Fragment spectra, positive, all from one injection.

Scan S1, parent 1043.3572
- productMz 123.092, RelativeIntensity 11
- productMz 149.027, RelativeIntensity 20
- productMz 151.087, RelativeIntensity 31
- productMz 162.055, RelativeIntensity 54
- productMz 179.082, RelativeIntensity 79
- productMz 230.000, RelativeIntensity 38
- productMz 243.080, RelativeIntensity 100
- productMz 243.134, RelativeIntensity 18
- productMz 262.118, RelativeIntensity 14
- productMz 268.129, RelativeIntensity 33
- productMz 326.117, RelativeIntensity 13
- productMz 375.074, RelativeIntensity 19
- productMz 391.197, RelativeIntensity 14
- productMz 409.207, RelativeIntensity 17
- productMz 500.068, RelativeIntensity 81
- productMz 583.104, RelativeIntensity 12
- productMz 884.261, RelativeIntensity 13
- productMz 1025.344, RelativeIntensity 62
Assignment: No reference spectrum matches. No formula scored well. Neutral losses: H2O to 1025.344. Low-mass fragments fit 151.087 C8H11N2O+, 123.092 C7H11N2+. tR 4.0 min.

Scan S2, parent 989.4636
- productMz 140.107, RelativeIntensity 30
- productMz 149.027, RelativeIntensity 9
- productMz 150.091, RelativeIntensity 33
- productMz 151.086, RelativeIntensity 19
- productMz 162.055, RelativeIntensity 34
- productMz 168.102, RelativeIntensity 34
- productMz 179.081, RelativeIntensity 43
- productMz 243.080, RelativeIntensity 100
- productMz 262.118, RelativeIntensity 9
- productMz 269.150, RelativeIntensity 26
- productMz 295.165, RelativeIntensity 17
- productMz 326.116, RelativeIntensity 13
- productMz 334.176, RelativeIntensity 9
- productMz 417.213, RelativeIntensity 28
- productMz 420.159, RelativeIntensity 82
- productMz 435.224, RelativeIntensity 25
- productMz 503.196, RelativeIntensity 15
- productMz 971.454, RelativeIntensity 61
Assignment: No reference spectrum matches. No formula scored well. Neutral losses: H2O to 971.454. Low-mass fragments fit 151.086 C8H11N2O+, 150.091 C9H12NO+, 140.107 C8H14NO+. tR 3.9 min.

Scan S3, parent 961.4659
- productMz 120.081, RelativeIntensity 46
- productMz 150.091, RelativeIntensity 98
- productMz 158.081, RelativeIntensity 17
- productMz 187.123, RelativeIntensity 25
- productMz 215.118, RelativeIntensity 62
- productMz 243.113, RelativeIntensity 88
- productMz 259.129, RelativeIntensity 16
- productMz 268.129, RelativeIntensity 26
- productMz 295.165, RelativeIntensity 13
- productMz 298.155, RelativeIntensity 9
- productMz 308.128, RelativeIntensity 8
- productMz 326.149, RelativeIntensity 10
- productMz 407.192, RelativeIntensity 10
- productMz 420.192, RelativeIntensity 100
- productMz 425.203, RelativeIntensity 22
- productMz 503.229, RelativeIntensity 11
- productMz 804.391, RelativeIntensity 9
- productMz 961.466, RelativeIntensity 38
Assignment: Best ion formula, uncertain: C48H65N8O13+. Confidence 0.50. tR 3.9 min.
Annotated peaks: 961.466 = precursor; 804.391 = C41H54N7O10+; 326.149 = C18H20N3O3+; 308.128 = C19H18NO3+; 298.155 = C17H20N3O2+; 295.165 = C15H23N2O4+; 268.129 = C12H18N3O4+; 259.129 = C11H19N2O5+; 243.113 = C14H15N2O2+; 215.118 = C13H15N2O+; 187.123 = C12H15N2+; 158.081 = C7H12NO3+; 150.091 = C9H12NO+; 120.081 = C8H10N+

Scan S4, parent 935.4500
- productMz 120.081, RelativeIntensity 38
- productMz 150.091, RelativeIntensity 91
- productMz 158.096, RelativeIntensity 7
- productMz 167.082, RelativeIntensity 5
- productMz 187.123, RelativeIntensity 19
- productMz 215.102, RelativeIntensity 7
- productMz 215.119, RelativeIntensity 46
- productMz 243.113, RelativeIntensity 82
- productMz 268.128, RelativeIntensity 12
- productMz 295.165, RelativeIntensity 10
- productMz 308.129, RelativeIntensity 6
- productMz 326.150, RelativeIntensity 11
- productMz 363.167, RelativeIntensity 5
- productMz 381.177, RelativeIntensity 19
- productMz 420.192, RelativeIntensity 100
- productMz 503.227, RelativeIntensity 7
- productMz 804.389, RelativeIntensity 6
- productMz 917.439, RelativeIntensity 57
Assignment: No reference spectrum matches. No formula scored well. Neutral losses: H2O to 917.439. Low-mass fragments fit 150.091 C9H12NO+, 120.081 C8H10N+. tR 4.0 min.

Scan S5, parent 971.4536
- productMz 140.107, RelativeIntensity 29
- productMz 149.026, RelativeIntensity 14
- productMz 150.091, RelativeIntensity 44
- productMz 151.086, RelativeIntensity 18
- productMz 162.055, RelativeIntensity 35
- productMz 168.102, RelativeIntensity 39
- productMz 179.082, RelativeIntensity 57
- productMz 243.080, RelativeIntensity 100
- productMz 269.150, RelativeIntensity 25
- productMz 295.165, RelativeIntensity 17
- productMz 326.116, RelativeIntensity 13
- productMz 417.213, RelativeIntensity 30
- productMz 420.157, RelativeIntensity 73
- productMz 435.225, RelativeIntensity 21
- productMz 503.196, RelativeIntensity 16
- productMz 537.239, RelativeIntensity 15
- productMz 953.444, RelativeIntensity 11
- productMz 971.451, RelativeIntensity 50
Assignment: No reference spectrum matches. No formula scored well. Neutral losses: H2O to 953.444. Low-mass fragments fit 150.091 C9H12NO+, 140.107 C8H14NO+. tR 3.9 min.

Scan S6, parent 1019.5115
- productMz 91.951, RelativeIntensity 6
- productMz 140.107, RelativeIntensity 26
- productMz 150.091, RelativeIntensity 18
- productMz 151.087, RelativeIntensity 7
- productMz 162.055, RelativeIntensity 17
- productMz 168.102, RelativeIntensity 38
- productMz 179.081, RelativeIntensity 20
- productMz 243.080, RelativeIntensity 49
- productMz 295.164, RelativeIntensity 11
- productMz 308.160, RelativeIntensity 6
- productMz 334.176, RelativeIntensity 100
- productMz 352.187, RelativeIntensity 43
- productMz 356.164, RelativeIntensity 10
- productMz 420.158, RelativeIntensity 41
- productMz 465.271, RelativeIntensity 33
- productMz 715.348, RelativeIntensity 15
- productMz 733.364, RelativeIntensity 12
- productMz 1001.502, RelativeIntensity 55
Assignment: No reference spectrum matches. No formula scored well. Neutral losses: H2O to 1001.502. Low-mass fragments fit 151.087 C8H11N2O+, 150.091 C9H12NO+. tR 4.0 min.

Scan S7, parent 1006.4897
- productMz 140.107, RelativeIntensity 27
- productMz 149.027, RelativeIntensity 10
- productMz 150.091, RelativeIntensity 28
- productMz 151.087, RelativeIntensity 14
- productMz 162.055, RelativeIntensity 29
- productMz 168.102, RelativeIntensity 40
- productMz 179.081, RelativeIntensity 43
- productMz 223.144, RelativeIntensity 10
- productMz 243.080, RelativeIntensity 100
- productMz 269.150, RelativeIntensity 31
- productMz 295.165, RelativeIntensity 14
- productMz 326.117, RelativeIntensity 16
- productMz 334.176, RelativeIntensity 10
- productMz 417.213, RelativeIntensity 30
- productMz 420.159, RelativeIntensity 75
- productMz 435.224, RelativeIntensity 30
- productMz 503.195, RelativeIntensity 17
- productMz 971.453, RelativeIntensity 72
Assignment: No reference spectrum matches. No formula scored well. Neutral losses: H2O + NH3 to 971.453. Low-mass fragments fit 151.087 C8H11N2O+, 150.091 C9H12NO+, 140.107 C8H14NO+. tR 3.9 min.

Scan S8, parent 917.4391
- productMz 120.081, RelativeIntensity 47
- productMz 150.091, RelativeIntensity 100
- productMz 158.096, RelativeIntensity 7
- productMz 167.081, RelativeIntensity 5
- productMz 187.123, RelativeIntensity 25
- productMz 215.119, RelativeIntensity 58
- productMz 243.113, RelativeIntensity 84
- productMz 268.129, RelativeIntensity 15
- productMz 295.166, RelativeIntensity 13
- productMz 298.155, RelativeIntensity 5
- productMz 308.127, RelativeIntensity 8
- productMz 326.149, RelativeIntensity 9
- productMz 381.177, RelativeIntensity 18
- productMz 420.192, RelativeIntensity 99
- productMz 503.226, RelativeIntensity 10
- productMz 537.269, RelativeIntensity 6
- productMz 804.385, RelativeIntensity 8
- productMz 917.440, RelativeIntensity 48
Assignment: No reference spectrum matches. No formula scored well. Low-mass fragments fit 158.096 C11H12N+, 150.091 C9H12NO+, 120.081 C8H10N+. tR 4.0 min.

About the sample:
Organism or sample type: Rivularia
Mass spectrometer: Q Exactive
Sample metadata: method: metabolomics LC-MS/MS, positive mode, Q Exactive
Title: Native Metabolomics Protease Inhibitor Screening of Cyanobacteria Extracts
